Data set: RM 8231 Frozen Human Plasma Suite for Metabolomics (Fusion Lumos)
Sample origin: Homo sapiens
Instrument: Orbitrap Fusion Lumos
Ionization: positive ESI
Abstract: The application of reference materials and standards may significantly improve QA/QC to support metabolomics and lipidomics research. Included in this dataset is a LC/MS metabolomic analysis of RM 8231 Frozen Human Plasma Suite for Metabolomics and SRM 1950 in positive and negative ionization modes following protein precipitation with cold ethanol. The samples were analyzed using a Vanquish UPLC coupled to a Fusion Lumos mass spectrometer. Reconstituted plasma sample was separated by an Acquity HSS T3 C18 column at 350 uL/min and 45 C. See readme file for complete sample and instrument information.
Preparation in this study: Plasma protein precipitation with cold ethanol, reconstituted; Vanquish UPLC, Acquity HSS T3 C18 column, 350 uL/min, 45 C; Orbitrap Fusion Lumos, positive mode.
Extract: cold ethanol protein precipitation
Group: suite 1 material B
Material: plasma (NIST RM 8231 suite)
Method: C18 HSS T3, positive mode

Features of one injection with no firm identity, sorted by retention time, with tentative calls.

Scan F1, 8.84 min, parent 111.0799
[55.0174 [39] <C3H3O+ loss of C4H8> / 55.0538 [100] <C4H7+ loss of C3H4O> / 56.0490 [12] / 56.9643 [42] / 60.9572 [13] / 65.0381 [32] <C5H5+ loss of C2H6O> / 82.0519 [55] / 83.0484 [27] <C5H7O+ loss of C2H4> / 83.0597 [45] / 91.0534 [13] / 93.0690 [17] <C7H9+ loss of H2O> / 95.0484 [14] <C6H7O+ loss of CH4> / 97.0069 [15] / 111.0796 [50] <C7H11O+ precursor>]
Assignment: Ion C7H11O+, likely [M+H]+ of C7H10O; structure open.

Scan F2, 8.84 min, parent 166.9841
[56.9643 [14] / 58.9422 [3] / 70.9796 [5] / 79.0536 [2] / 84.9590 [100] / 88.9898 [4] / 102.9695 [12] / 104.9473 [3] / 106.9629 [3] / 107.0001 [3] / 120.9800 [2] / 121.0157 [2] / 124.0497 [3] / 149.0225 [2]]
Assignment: Reads as inorganic or metal-containing ion.

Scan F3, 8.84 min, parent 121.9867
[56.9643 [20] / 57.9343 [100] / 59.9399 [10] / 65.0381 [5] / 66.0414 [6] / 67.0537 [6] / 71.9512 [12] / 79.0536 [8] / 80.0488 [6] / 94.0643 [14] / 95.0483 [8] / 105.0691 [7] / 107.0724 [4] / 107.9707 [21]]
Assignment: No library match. Formula: undetermined.

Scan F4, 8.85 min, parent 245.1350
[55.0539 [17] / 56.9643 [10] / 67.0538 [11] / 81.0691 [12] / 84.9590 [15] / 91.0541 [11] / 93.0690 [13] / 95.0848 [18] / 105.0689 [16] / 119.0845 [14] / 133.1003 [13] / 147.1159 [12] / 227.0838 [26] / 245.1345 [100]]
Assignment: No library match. Formula: undetermined. By mass alone: 147.1159 C11H15+, 133.1003 C10H13+, 119.0845 C9H11+, 105.0689 C8H9+, 95.0848 C7H11+, 93.0690 C7H9+, 81.0691 C6H9+, 67.0538 C5H7+, 55.0539 C4H7+.

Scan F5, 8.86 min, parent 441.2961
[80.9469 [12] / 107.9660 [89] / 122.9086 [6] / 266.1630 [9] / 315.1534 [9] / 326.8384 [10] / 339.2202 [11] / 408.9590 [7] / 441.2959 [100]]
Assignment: Ion formula probably C26H42NaO4+. Much of the strong signal is not assigned to this ion.

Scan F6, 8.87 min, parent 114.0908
[55.0174 [7] <C3H3O+ loss of C3H9N> / 55.0538 [10] <C4H7+ loss of C2H5NO> / 68.0489 [44] <C4H6N+ loss of C2H6O> / 69.0693 [15] <C5H9+ loss of CH3NO> / 70.0646 [16] <C4H8N+ loss of C2H4O> / 72.0438 [8] <C3H6NO+ loss of C3H6> / 79.0536 [10] <C6H7+ loss of H2O + NH3> / 82.0280 [6] / 84.0801 [15] <C5H10N+ loss of CH2O> / 86.0593 [11] <C4H8NO+ loss of C2H4> / 86.0706 [13] / 96.0437 [6] / 96.0800 [7] <C6H10N+ loss of H2O> / 114.0905 [100] <C6H12NO+ precursor>]
Assignment: Ion C6H12NO+, likely [M+H]+ of C6H11NO; structure open.
Ranked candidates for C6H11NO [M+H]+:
Caprolactam, OC1=NCCCCC1 33%
2-imino-4-methylpentanal, CC(C)CC(=N)C=O 5%
2-iminohexanal, CCCCC(=N)C=O 5%
other 57%

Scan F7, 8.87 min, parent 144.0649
[55.0538 [19] <C4H7+ loss of C2H3NO3> / 56.0491 [58] <C3H6N+ loss of C3H4O3> / 69.0693 [69] <C5H9+ loss of CHNO3> / 70.0645 [65] <C4H8N+ loss of C2H2O3> / 84.0438 [22] <C4H6NO+ loss of C2H4O2> / 86.0957 [20] / 88.0386 [89] <C3H6NO2+ loss of C3H4O> / 98.0593 [81] <C5H8NO+ loss of CH2O2> / 98.0956 [100] / 115.0534 [21] / 116.1062 [19] / 117.0690 [14] / 129.9950 [15] / 144.0649 [34] <C6H10NO3+ precursor>]
Assignment: Ion formula C6H10NO3+; adduct and structure open.

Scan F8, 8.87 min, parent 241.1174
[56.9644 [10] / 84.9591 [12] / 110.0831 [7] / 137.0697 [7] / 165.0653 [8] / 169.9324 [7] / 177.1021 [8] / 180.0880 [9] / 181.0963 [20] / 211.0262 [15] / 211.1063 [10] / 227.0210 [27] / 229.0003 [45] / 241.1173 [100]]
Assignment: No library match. Formula: undetermined. Precursor loses CH2O to 211.1063, C2H4O2 to 181.0963, CH2O2 + H2O to 177.1021. By mass alone: 137.0697 C7H9N2O+.

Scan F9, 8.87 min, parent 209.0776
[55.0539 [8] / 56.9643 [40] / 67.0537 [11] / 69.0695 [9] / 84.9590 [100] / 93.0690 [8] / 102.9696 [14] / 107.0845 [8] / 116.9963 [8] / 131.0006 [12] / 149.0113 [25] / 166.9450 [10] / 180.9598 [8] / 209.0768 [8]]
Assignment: Ion formula probably C9H14NaO4+. Possibly formed in the source. Much of the strong signal is not assigned to this ion.

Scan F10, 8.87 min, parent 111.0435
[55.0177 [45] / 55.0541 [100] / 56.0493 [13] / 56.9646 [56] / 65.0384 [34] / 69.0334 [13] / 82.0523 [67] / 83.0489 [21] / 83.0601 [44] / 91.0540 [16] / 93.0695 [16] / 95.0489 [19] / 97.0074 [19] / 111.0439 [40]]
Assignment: Ion C6H7O2+, likely [M+H]+ of C6H6O2; structure open.

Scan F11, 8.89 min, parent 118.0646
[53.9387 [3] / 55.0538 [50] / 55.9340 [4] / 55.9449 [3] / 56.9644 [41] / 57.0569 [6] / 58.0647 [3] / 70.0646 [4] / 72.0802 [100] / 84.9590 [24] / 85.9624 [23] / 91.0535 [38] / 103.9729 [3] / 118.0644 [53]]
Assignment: Ion formula probably C8H8N+. Much of the strong signal is not assigned to this ion.

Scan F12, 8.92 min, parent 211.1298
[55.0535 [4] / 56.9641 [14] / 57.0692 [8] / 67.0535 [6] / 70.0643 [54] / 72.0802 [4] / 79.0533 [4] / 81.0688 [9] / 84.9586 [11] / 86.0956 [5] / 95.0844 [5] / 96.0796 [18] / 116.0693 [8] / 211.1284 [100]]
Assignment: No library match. Formula: undetermined. By mass alone: 95.0844 C7H11+, 86.0956 C5H12N+, 72.0802 C4H10N+, 57.0692 C4H9+, 55.0535 C4H7+.

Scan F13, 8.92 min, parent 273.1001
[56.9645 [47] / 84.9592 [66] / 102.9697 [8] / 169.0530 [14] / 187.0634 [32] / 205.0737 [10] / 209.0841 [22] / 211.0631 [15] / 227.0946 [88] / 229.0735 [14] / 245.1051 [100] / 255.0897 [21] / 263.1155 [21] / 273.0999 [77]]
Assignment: Likely calcium adduct ion: CaC11H21O5+.

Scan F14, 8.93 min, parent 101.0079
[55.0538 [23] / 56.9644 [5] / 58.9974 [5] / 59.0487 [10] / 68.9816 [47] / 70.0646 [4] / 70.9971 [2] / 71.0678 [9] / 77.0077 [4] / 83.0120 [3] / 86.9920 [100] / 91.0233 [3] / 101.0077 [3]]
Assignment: Likely magnesium adduct ion: MgC2H5O3+.

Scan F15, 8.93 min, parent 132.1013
[55.9339 [9] / 55.9449 [13] / 58.0646 [5] <C3H8N+ loss of C3H6O2> / 69.0693 [15] <C5H9+ loss of CH5NO2> / 86.0592 [3] / 86.0957 [100] <C5H12N+ loss of CH2O2> / 91.0535 [3] / 103.9102 [3] / 104.0487 [3] / 105.0693 [3] / 115.0534 [5] / 117.0564 [15] / 117.9447 [4] / 130.0642 [12]]
Assignment: [M+H]+ of C6H13NO2; a weak lead is Isoleucine, CCC(C)C(N)C(=O)O or something close to it. Likely class: Carboxylic acids and derivatives.
Ranked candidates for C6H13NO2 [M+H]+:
Isoleucine, CCC(C)C(N)C(=O)O 53%
Leucine, CC(C)CC(N)C(=O)O 5%
other 42%
